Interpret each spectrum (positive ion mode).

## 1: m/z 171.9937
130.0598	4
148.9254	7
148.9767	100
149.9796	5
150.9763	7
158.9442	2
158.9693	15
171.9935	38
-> Likely inorganic or metal-containing ion. (p = 0.80). RT = 13.1 min

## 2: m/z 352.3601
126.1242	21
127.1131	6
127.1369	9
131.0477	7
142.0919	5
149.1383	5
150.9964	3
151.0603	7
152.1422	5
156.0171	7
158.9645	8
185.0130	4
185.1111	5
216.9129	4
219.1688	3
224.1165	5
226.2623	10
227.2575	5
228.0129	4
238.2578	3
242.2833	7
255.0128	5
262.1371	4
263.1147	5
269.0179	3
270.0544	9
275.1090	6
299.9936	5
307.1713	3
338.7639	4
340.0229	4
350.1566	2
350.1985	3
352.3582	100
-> No confident formula. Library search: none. RT = 13.2 min

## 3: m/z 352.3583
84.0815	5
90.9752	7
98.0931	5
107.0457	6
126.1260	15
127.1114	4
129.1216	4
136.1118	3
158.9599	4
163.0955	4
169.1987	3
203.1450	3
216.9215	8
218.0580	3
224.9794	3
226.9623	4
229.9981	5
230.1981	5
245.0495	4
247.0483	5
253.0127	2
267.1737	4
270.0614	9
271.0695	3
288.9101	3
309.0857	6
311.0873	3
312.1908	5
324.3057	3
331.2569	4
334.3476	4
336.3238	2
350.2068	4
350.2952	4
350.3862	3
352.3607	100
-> Losses from the precursor: H2O to 334.3476. No confident formula. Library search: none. RT = 13.2 min

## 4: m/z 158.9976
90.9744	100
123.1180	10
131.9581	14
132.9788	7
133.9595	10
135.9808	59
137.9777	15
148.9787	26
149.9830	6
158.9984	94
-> Likely inorganic or metal-containing ion. (p = 0.80). RT = 13.2 min

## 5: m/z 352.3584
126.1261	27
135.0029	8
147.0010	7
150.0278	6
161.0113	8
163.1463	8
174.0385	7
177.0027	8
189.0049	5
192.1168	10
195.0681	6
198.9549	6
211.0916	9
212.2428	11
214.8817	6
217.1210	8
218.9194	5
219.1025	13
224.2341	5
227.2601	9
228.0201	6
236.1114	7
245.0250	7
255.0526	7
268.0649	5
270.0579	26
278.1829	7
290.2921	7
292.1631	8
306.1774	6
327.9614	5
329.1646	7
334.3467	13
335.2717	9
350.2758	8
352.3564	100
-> Losses from the precursor: H2O to 334.3467. No confident formula. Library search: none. RT = 13.2 min

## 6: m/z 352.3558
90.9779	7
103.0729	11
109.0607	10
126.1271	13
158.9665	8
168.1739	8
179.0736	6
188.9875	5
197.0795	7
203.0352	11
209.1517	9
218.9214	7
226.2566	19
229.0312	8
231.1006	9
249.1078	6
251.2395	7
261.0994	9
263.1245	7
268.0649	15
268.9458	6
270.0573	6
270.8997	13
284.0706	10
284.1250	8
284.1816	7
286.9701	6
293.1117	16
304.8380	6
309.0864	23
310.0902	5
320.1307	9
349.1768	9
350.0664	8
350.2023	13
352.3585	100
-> No confident formula. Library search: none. RT = 13.3 min

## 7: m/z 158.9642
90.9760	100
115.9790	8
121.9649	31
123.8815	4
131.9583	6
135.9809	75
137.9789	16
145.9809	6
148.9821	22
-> Likely inorganic or metal-containing ion. (p = 0.80). RT = 13.3 min

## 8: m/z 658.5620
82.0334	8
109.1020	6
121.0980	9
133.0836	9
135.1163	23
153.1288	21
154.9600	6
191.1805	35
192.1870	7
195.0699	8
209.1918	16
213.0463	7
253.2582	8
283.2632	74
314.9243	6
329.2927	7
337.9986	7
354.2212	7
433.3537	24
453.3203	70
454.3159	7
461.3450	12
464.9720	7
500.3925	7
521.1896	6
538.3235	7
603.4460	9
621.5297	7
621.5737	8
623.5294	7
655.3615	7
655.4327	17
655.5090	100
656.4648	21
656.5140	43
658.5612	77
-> No confident formula. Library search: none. RT = 13.3 min

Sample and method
Instrument: maXis
Run type: blank
Dataset: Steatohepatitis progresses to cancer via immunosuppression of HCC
